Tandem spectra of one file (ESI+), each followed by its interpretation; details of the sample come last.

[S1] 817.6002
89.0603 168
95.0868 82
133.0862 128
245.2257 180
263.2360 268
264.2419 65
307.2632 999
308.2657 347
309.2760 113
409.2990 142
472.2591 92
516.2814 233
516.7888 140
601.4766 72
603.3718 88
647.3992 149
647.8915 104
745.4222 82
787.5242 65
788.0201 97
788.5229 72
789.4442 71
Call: Small ions: 89.0603 C4H9O2+. No formula scored well. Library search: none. Eluted at 678 s.

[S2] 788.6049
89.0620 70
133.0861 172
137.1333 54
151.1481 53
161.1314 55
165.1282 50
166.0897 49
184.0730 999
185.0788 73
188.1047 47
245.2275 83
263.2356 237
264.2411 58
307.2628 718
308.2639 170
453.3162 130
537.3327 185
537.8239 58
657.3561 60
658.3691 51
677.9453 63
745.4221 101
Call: Small ions: 151.1481 C11H19+. No formula scored well. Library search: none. Eluted at 680 s.

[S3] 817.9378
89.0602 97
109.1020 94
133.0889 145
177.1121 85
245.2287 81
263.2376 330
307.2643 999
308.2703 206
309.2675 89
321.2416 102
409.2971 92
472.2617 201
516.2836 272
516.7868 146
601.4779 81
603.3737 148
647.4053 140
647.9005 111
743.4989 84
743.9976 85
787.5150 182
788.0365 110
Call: Small ions: 89.0602 C4H9O2+. No formula scored well. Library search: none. Eluted at 688 s.

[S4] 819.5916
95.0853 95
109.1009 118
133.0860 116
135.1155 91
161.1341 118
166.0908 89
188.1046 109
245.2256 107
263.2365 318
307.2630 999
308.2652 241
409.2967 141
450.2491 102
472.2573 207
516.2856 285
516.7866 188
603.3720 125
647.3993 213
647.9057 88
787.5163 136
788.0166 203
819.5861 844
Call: Small ions: 109.1009 C8H13+, 95.0853 C7H11+. No formula scored well. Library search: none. Eluted at 692 s.

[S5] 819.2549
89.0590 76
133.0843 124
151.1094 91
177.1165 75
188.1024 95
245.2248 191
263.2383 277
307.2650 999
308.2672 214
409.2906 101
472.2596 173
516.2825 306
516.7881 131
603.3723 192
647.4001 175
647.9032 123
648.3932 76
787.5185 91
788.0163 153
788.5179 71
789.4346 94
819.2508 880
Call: Small ions: 89.0590 C4H9O2+. No formula scored well. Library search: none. Eluted at 693 s.

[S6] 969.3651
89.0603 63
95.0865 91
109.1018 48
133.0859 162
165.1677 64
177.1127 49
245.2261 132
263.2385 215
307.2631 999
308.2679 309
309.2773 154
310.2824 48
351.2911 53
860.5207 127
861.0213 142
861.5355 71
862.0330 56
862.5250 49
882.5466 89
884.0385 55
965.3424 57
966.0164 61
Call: Small ions: 89.0603 C4H9O2+. No formula scored well. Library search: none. Eluted at 696 s.

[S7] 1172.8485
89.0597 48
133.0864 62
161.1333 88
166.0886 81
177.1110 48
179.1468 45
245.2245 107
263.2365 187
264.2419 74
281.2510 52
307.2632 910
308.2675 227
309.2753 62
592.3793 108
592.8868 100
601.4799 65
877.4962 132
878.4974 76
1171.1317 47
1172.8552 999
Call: Small ions: 89.0597 C4H9O2+. No formula scored well. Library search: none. Eluted at 712 s.

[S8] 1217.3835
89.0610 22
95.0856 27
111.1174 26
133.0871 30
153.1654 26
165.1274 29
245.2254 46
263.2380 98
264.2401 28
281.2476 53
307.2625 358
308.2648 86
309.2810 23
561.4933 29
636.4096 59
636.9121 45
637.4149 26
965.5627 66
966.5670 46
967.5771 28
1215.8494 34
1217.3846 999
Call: Small ions: 165.1274 C11H17O+, 111.1174 C8H15+, 95.0856 C7H11+. No formula scored well. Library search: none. Eluted at 718 s.

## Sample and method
Mass spectrometer: maXis
Preparation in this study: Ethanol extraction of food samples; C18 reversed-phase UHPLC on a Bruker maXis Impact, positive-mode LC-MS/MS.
Run details: material: standard mix; run type: standard; method: C18 RP-UHPLC, positive mode, maXis Impact
Dataset: GFOP - Food - Plate15 grain
Tags: Global FoodOmics, GFOP, food, grain, metabolome, microbiome
